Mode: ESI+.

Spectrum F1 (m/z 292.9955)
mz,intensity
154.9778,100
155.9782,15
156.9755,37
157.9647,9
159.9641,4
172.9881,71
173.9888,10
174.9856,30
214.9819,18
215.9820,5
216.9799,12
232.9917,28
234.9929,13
Likely inorganic or metal-containing ion. Confidence 0.80. tR 0.2 min.

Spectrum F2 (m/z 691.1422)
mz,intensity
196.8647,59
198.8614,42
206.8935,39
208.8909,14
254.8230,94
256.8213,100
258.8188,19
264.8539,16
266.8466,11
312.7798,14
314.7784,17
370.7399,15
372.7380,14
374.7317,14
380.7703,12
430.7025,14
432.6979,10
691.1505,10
Likely inorganic or metal-containing ion. Confidence 0.65. tR 0.2 min.

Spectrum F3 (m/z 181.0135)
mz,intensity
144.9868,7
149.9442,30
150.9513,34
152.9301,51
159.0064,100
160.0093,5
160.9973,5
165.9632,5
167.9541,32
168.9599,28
Likely inorganic or metal-containing ion. Confidence 0.80. tR 0.5 min.

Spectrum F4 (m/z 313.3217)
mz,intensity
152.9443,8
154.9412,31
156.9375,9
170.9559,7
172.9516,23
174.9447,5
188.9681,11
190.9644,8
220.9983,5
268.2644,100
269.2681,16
Composition C19H41N2O+; not identified further. This scan alone may not settle the call. tR 2.1 min.

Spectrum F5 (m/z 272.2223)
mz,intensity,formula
151.0010,11,
152.1463,6,
153.1266,69,C10H17O+ (loss of C5H13NO2)
154.1291,16,
156.1384,5,C9H18NO+ (loss of C6H12O2)
158.1905,4,
159.0333,12,
166.9951,19,
170.1543,100,C10H20NO+ (loss of C5H10O2)
171.1577,8,
177.0430,13,
185.0042,9,
188.1634,13,C10H22NO2+ (loss of C5H8O)
194.9900,31,
213.0001,4,
219.0350,6,
237.0502,8,
270.3200,5,
Likely formula C15H29NO3 ([M+H]+, ion C15H30NO3+). Confidence 0.87. tR 2.3 min.
Candidates for C15H29NO3 [M+H]+, with the chance of each: 10-(3-methylbutanoylamino)decanoic acid, CC(C)CC(=O)NCCCCCCCCCC(=O)O, p=0.14; 5,5-dimethyl-4-[2-(pentanoylamino)ethyl]hexanoic acid, CCCCC(=O)NCCC(CCC(=O)O)C(C)(C)C, p=0.03; other, p=0.83

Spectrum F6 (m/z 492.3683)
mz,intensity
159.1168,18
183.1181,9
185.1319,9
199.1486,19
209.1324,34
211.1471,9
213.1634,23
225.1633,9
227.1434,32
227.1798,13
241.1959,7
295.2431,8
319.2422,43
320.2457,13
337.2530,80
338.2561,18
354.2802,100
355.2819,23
Low-mass fragments fit 159.1168 C12H15+. Formula: undetermined. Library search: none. tR 2.3 min.

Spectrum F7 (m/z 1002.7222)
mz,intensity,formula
337.2512,3,
355.2635,100,C24H35O2+
356.2666,27,
357.2688,3,
369.2792,2,
373.2745,34,C24H37O3+
374.2769,8,
391.2856,2,
457.3315,10,C29H45O4+
458.3363,4,
510.3792,54,C29H52NO6+
511.3813,18,
512.3840,4,
515.3340,26,C31H47O6+
516.3393,3,
Best ion formula, uncertain: C58H100NO12+. Another ion of the same compound would help confirm this. Confidence 0.72. tR 2.6 min.

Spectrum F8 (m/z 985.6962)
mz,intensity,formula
337.2526,4,
355.2638,100,C24H35O2+
356.2672,27,
357.2702,3,
373.2741,17,C24H37O3+
374.2790,5,
457.3313,8,C29H45O4+
458.3338,2,
Best ion formula, uncertain: C58H97O12+. Class: Steroids and steroid derivatives. Confidence 0.86. tR 2.6 min.

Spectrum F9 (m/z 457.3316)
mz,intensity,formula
145.1026,10,
147.1138,9,
159.1172,8,C12H15+
161.1335,7,
171.1162,8,C13H15+
199.1481,8,C15H19+
209.1339,7,
213.1614,10,
215.1772,7,
227.1785,13,C17H23+
245.1564,7,
247.1734,8,
254.2026,8,
255.2075,7,
273.1825,9,
337.2519,6,C24H33O+ (loss of C5H12O3)
355.2636,100,C24H35O2+ (loss of C5H10O2)
356.2688,35,
Likely formula C29H48O6 ([M+H-2H2O]+, ion C29H45O4+). Class: Steroids and steroid derivatives. Confidence 0.79. tR 2.6 min.
Candidates for C29H48O6 [M+H-2H2O]+, with the chance of each: CCCCC(=O)OC1CCC2(C)C(C1)CC(O)C1C2CC(O)C2(C)C(C(C)CCC(=O)O)CCC12 (in silico), p=0.05; CC(C)CC(=O)OC1CCC2(C)C(C1)CC(O)C1C2CC(O)C2(C)C(C(C)CCC(=O)O)CCC12 (in silico), p=0.05; CC(CCC(=O)OC1CCCCO1)C1CCC2C3C(O)CC4CC(O)CCC4(C)C3CC(O)C12C, p=0.04; other, p=0.86

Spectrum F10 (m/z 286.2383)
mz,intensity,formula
149.1331,53,C11H17+ (loss of C5H15NO3)
150.1364,7,
153.1277,2,
166.1586,3,
167.1435,52,C11H19O+ (loss of C5H13NO2)
168.1467,9,
184.1700,100,C11H22NO+ (loss of C5H10O2)
185.1721,12,
202.1793,7,C11H24NO2+ (loss of C5H8O)
203.1845,2,
223.0990,2,
241.1143,3,
259.1271,3,
[M+H]+ of C16H31NO3; a weak lead is 11-(pentanoylamino)undecanoic acid, CCCCC(=O)NCCCCCCCCCCC(=O)O or something close to it. Class: Fatty Acyls. Confidence 0.66. tR 2.7 min.
Candidates for C16H31NO3 [M+H]+, with the chance of each: 11-(pentanoylamino)undecanoic acid, CCCCC(=O)NCCCCCCCCCCC(=O)O, p=0.66; 11-(3-methylbutanoylamino)undecanoic acid, CC(C)CC(=O)NCCCCCCCCCCC(=O)O, p=0.07; other, p=0.27

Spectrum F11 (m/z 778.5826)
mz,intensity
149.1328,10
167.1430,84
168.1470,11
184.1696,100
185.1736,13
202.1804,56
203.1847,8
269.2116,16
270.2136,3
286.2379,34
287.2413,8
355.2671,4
Low-mass fragments fit 167.1430 C11H19O+, 149.1328 C11H17+. Formula: undetermined. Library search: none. tR 2.7 min.

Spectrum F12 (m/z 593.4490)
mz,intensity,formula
295.1880,3,
308.2200,100,
309.2237,22,
321.2398,15,C18H34NaO3+
322.2438,5,
339.2378,2,
355.2647,2,
[2M+Na]+ of C16H31NO3; a weak lead is 11-(pentanoylamino)undecanoic acid, CCCCC(=O)NCCCCCCCCCCC(=O)O or something close to it. Another ion of the same compound would help confirm this. Confidence 0.57. tR 2.7 min.

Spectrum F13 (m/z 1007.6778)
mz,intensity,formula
355.2651,28,
356.2614,21,
357.2769,7,
369.2776,24,C25H37O2+
373.2705,4,C22H38NaO3+
374.2737,8,
387.2900,16,C25H39O3+
510.3820,7,
511.3934,5,C37H51O+
512.3997,5,
515.3361,100,C31H47O6+
516.3358,28,
517.3416,5,
529.3513,31,
530.3521,10,
531.3041,8,
542.3712,4,
545.3159,7,
Best ion formula, uncertain: C58H96NaO12+. Another ion of the same compound would help confirm this. Confidence 0.83. tR 3.0 min.

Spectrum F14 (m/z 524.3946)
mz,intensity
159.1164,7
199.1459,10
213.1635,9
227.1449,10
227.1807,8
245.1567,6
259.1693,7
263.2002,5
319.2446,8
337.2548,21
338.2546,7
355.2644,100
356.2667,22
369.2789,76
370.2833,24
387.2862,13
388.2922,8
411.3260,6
Likely formula C30H50O6 ([M+NH4]+, ion C30H54NO6+). Much of the strong signal is not assigned to this ion. tR 3.0 min.

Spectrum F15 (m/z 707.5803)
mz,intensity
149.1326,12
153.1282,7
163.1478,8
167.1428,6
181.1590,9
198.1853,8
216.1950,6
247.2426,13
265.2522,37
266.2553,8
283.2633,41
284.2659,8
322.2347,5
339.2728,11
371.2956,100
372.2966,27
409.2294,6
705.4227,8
Low-mass fragments fit 167.1428 C11H19O+, 163.1478 C12H19+, 149.1326 C11H17+. Formula: undetermined. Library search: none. tR 3.0 min.

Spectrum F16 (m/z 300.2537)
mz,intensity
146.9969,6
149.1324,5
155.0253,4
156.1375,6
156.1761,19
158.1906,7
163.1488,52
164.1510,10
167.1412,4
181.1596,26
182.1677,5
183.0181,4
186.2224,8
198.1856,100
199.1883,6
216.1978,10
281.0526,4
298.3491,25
Composition C17H34NO3+; not identified further. This scan alone may not settle the call. tR 3.1 min.

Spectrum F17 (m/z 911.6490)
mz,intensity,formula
261.1009,8,C17H13N2O+
279.1124,16,C17H15N2O2+
339.2215,29,
340.2249,8,
343.1812,8,
357.2309,100,
358.2349,18,
375.2418,70,
376.2469,10,
441.2881,7,
445.2472,15,
459.3001,12,
611.3846,11,
623.5119,12,
625.4358,75,C34H62N2O6P+
625.5037,8,
626.4376,31,
627.4406,8,
Best ion formula, uncertain: C50H92N2O10P+. Confidence 0.51. tR 3.2 min.

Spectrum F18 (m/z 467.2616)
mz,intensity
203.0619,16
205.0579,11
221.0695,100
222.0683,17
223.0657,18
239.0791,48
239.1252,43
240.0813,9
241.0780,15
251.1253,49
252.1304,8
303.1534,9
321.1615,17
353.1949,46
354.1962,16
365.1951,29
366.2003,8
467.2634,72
Composition C23H40NaO8+; not identified further. This scan alone may not settle the call. tR 3.4 min.

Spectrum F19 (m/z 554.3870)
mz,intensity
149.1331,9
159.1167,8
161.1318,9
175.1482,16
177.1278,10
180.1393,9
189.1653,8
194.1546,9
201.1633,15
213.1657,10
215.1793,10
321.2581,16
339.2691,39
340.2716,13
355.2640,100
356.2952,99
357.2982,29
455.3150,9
Low-mass fragments fit 161.1318 C12H17+, 159.1167 C12H15+. Formula: undetermined. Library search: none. tR 3.5 min.

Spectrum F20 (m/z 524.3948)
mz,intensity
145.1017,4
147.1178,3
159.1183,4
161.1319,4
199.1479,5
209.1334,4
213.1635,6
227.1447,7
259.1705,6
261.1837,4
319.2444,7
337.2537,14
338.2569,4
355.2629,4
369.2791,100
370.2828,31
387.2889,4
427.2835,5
Likely formula C30H50O6 ([M+NH4]+, ion C30H54NO6+). Much of the strong signal is not assigned to this ion. tR 3.6 min.

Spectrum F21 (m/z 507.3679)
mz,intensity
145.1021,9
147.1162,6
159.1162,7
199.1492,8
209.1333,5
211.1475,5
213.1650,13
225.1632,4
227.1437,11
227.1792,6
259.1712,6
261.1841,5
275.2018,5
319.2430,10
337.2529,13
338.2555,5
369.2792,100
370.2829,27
Composition C30H51O6+; not identified further. Another ion of the same compound would help confirm this. Much of the strong signal is not assigned to this ion. tR 3.6 min.

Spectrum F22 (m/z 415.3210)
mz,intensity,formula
145.1008,33,C11H13+
147.1171,24,C11H15+
159.1163,31,C12H15+
161.1348,27,
171.1151,16,
199.1503,34,
201.1640,21,C15H21+
211.1466,19,
213.1638,31,C16H21+
227.1807,20,
245.1542,23,C16H21O2+ (loss of C11H22O)
261.1849,18,C17H25O2+ (loss of C10H18O)
337.2512,16,C24H33O+ (loss of C3H10O2)
355.2635,100,C24H35O2+ (loss of C3H8O)
356.2650,23,
397.3102,59,C27H41O2+ (loss of H2O)
398.3145,20,
399.3205,16,
[M+H-2H2O]+ of C27H46O5; a weak lead is CC(C)OC(=O)CCC(C)C1CCC2C3C(O)CC4CC(O)CCC4(C)C3CC(O)C12C or something close to it. Class: Steroids and steroid derivatives. Confidence 0.50. tR 3.7 min.
Candidates for C27H46O5 [M+H-2H2O]+, with the chance of each: CC(C)OC(=O)CCC(C)C1CCC2C3C(O)CC4CC(O)CCC4(C)C3CC(O)C12C, p=0.39; CCCOC(=O)CCC(C)C1CCC2C3C(O)CC4CC(O)CCC4(C)C3CC(O)C12C, p=0.12; CC(C)OC1CCC2(C)C(C1)CC(O)C1C2CC(O)C2(C)C(C(C)CCC(=O)O)CCC12, p=0.06; other, p=0.43

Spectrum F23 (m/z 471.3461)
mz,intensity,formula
145.1004,15,C11H13+
147.1173,12,C11H15+
157.1014,7,C12H13+
159.1166,11,C12H15+
161.1336,13,
185.1332,7,
199.1485,14,C15H19+
211.1469,11,C16H19+
213.1638,19,C16H21+
227.1428,11,C16H19O+
227.1799,10,C17H23+
245.1542,10,C16H21O2+
247.1680,8,C16H23O2+
254.2041,7,
319.2406,12,
337.2507,14,C24H33O+ (loss of C6H14O3)
355.2640,100,C24H35O2+ (loss of C6H12O2)
369.2778,20,C25H37O2+ (loss of C5H10O2)
Likely formula C30H50O6 ([M+H-2H2O]+, ion C30H47O4+). Confidence 0.75. tR 3.7 min.
Candidates for C30H50O6 [M+H-2H2O]+, with the chance of each: CCCCCC(=O)OC1CCC2(C)C(C1)CC(O)C1C2CC(O)C2(C)C(C(C)CCC(=O)O)CCC12, p=0.06; CCC(C)(C)C(=O)OC1CCC2(C)C(C1)CC(O)C1C2CC(O)C2(C)C(C(C)CCC(=O)O)CCC12, p=0.06; other, p=0.88

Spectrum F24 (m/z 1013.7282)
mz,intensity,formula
319.2425,2,
337.2531,7,C24H33O+
338.2556,2,
369.2792,100,C25H37O2+
370.2827,28,
371.2852,4,
387.2899,19,C25H39O3+
388.2933,6,
471.3473,8,C30H47O4+
472.3504,3,
Likely formula C30H50O6 ([2M+H]+, ion C60H101O12+). Another ion of the same compound would help confirm this. Confidence 0.83. tR 3.9 min.

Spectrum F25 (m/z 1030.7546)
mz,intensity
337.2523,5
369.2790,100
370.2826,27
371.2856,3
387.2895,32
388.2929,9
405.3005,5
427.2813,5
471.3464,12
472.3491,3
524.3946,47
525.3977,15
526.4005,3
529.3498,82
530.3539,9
Composition C60H104NO12+; not identified further. Another ion of the same compound would help confirm this. Much of the strong signal is not assigned to this ion. tR 3.9 min.

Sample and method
Acquired on: maXis
Sample metadata: method: LC-MS/MS, maXis Q-ToF, positive mode; material: synthetic acyl ester mixture with fatty acid C5:0; run type: standard
Data set: Synthetic mixtures of acyl esters
Repository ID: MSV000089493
